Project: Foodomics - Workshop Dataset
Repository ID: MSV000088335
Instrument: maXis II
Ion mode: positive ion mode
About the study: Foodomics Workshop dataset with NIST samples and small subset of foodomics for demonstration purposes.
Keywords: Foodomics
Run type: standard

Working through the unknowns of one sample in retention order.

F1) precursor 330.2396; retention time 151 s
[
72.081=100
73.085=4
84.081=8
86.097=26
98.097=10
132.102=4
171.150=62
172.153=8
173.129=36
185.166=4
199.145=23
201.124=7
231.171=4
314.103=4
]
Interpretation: C16H32N3O4+; most likely C16H31N3O4 as [M+H]+. No structure assigned. Confidence 0.95.
Peak formulas, by exact mass: 72.081: C4H10N+; 84.081: C5H10N+; 86.097: C5H12N+; 98.097: C6H12N+; 171.150: C9H19N2O+; 173.129: C8H17N2O2+; 199.145: C10H19N2O2+; 201.124: C9H17N2O3+
Possible structures for C16H31N3O4 [M+H]+ (probability): Val-Val-Leu, CC(C)CC(NC(=O)C(NC(=O)C(N)C(C)C)C(C)C)C(=O)O (0.29); Val-Val-Ile, CCC(C)C(NC(=O)C(NC(=O)C(N)C(C)C)C(C)C)C(=O)O (0.18); something else (0.53)

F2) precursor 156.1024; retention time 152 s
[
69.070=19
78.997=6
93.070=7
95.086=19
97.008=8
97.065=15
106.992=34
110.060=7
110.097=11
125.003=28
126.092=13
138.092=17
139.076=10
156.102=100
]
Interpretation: C8H14NO2+; most likely C8H13NO2 as [M+H]+. No structure assigned. Confidence 0.79.
Peak formulas, by exact mass: 69.070: C5H9+ loss of C3H5NO2; 93.070: C7H9+ loss of CH5NO2; 95.086: C7H11+ loss of CH3NO2; 97.065: C6H9O+ loss of C2H5NO; 110.060: C6H8NO+ loss of C2H6O; 110.097: C7H12N+ loss of CH2O2; 126.092: C7H12NO+ loss of CH2O; 138.092: C8H12NO+ loss of H2O; 139.076: C8H11O2+ loss of NH3; 156.102: C8H14NO2+ precursor

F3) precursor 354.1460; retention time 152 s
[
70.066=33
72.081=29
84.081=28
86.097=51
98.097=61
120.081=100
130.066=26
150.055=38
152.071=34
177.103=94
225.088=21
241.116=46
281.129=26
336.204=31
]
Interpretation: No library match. Ranked ion formulas (unconfirmed): C19H20N3O4+ 0.50. Low-mass fragments fit 152.071 C8H10NO2+, 130.066 C9H8N+, 120.081 C8H10N+, 98.097 C6H12N+, 86.097 C5H12N+, 84.081 C5H10N+, 72.081 C4H10N+, 70.066 C4H8N+. Often a marker: 130.066 (indole methylene), 120.081 (phenylalanine immonium), 86.097 (leucine or isoleucine immonium); isomers are possible.

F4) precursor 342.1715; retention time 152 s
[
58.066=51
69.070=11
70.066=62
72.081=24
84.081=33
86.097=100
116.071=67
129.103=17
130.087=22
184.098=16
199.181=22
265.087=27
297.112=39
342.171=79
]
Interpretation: C20H24NO4+; most likely C20H24NO4 as [M]+. No structure assigned. Confidence 0.83.
Peak formulas, by exact mass: 58.066: C3H8N+; 69.070: C5H9+; 70.066: C4H8N+; 72.081: C4H10N+; 84.081: C5H10N+; 86.097: C5H12N+; 116.071: C5H10NO2+; 130.087: C6H12NO2+; 184.098: C9H14NO3+; 265.087: C17H13O3+ loss of C3H11NO; 297.112: C18H17O4+ loss of C2H7N; 342.171: C20H24NO4+ precursor
Possible structures (probability): Magnoflorine, COc1cc2c3c(c1[O-])-c1c(ccc(OC)c1O)CC3[N+](C)(C)CC2 as [M]+ (0.11); COc1cc2c(cc1O)CC1c3c(cc(O)c(OC)c3-2)CC[N+]1(C)C as [M]+ (0.07); CCN1CCc2cc(OC)c(O)c3c2C1Cc1cc(O)c(OC)cc1-3 as [M+H]+ (0.06); COc1ccc2c(c1O)-c1c(OC)c(O)cc3c1C(C2)[N+](C)(C)CC3 as [M]+ (0.05); COc1cc2c3c(c1O)-c1c(ccc(O)c1OC)CC3[N+](C)(C)CC2 as [M]+ (0.04); something else (0.67)

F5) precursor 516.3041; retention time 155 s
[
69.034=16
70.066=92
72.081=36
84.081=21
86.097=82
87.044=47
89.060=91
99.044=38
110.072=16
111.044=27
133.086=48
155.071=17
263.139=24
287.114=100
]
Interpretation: Ion formula probably C22H46NO12+. Confidence 0.70.
Peak formulas, by exact mass: 69.034: C4H5O+; 87.044: C4H7O2+; 89.060: C4H9O2+; 99.044: C5H7O2+; 111.044: C6H7O2+; 133.086: C6H13O3+; 155.071: C8H11O3+

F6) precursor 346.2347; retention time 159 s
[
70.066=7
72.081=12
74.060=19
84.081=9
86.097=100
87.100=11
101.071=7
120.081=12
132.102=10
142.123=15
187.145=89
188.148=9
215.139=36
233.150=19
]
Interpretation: [M+H]+ of C16H31N3O5; a weak lead is Thr-Leu-Ile, CCC(C)C(NC(=O)C(CC(C)C)NC(=O)C(N)C(C)O)C(=O)O or something close to it. Confidence 0.52.
Peak formulas, by exact mass: 70.066: C4H8N+; 72.081: C4H10N+; 74.060: C3H8NO+; 84.081: C5H10N+; 86.097: C5H12N+; 101.071: C4H9N2O+; 120.081: C8H10N+; 132.102: C6H14NO2+; 142.123: C8H16NO+; 187.145: C9H19N2O2+; 215.139: C10H19N2O3+; 233.150: C10H21N2O4+
Possible structures for C16H31N3O5 [M+H]+ (probability): Thr-Ile-Ile, CCC(C)C(NC(=O)C(NC(=O)C(N)C(C)O)C(C)CC)C(=O)O (0.13); Thr-Ile-Leu, CCC(C)C(NC(=O)C(N)C(C)O)C(=O)NC(CC(C)C)C(=O)O (0.07); Thr-Leu-Ile, CCC(C)C(NC(=O)C(CC(C)C)NC(=O)C(N)C(C)O)C(=O)O (0.05); something else (0.75)

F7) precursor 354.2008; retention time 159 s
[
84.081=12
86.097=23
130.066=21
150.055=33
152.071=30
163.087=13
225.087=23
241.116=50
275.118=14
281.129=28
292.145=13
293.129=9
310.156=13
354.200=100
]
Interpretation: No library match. No formula scored well. Low-mass fragments fit 152.071 C8H10NO2+, 130.066 C9H8N+, 86.097 C5H12N+, 84.081 C5H10N+. Often a marker: 130.066 (indole methylene), 86.097 (leucine or isoleucine immonium), 84.081 (lysine or pipecolate immonium); isomers are possible.

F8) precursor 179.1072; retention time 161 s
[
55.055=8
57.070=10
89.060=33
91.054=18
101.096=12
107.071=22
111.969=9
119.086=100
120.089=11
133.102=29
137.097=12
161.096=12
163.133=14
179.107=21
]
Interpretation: C11H15O2+; most likely C11H14O2 as [M+H]+. No structure assigned. Confidence 0.84.
Peak formulas, by exact mass: 55.055: C4H7+; 57.070: C4H9+; 91.054: C7H7+ loss of C4H8O2; 119.086: C9H11+ loss of C2H4O2; 133.102: C10H13+ loss of CH2O2; 137.097: C9H13O+ loss of C2H2O; 161.096: C11H13O+ loss of H2O; 179.107: C11H15O2+ precursor

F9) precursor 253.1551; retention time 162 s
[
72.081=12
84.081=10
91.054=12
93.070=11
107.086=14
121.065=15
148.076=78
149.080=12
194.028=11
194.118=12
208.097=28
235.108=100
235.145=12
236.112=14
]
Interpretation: Ion formula probably C13H21N2O3+. Confidence 0.69.
Peak formulas, by exact mass: 72.081: C4H10N+; 84.081: C5H10N+; 91.054: C7H7+; 93.070: C7H9+; 107.086: C8H11+; 121.065: C8H9O+; 148.076: C9H10NO+; 194.118: C11H16NO2+ loss of C2H5NO; 208.097: C11H14NO3+ loss of C2H7N; 235.145: C13H19N2O2+ loss of H2O

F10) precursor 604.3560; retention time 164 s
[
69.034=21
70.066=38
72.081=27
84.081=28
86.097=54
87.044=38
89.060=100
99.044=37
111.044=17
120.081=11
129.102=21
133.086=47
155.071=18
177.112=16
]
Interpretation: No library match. Ranked ion formulas (unconfirmed): C27H50N5O10+ 0.11. Low-mass fragments fit 155.071 C8H11O3+, 133.086 C6H13O3+, 129.102 C6H13N2O+, 120.081 C8H10N+, 111.044 C6H7O2+, 99.044 C5H7O2+, 89.060 C4H9O2+, 87.044 C4H7O2+, 86.097 C5H12N+, 84.081 C5H10N+, 72.081 C4H10N+, 70.066 C4H8N+, 69.034 C4H5O+. Often a marker: 133.086 (polyethylene glycol unit), 89.060 (polyethylene glycol unit), 86.097 (leucine or isoleucine immonium); isomers are possible.

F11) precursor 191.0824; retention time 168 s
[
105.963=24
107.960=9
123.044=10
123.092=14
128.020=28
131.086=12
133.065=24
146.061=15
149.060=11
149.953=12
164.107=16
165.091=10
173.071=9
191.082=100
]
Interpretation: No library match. No formula scored well. Precursor loses H2O to 173.071, CH3NO to 146.061. Low-mass fragments fit 123.044 C7H7O2+.

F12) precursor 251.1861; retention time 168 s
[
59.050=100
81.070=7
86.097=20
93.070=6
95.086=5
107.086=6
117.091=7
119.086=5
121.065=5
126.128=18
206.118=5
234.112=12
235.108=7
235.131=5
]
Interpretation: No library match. No formula scored well. Low-mass fragments fit 126.128 C8H16N+, 117.091 C6H13O2+, 86.097 C5H12N+, 59.050 C3H7O+. Often a marker: 86.097 (leucine or isoleucine immonium); isomers are possible.

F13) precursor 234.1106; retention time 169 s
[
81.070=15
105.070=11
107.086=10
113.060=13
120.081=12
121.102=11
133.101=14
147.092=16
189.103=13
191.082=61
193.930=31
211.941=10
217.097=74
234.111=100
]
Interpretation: Composition C11H17NNaO3+; not identified further. This ion alone may not settle the call. Much of the strong signal is not assigned to this ion.

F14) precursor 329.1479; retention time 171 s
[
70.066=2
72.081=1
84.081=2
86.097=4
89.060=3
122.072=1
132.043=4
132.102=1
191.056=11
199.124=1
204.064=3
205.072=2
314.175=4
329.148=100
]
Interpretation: Ion formula probably C16H22N2NaO4+. Confidence 0.60.
Peak formulas, by exact mass: 70.066: C4H8N+; 72.081: C4H10N+; 84.081: C5H10N+; 86.097: C5H12N+; 132.043: C6H7NNaO+; 132.102: C6H14NO2+; 191.056: C8H10NNaO3+•; 199.124: C13H15N2+; 204.064: C9H11NNaO3+; 205.072: C9H12NNaO3+•; 329.148: C16H22N2NaO4+ precursor

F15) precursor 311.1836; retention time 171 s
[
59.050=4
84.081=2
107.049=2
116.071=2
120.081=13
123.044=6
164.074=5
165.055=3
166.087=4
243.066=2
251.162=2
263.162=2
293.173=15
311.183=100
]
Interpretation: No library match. No formula scored well. Precursor loses H2O to 293.173, C2H4O2 to 251.162. Low-mass fragments fit 120.081 C8H10N+, 116.071 C5H10NO2+, 107.049 C7H7O+, 84.081 C5H10N+, 59.050 C3H7O+. Often a marker: 120.081 (phenylalanine immonium), 84.081 (lysine or pipecolate immonium); isomers are possible.
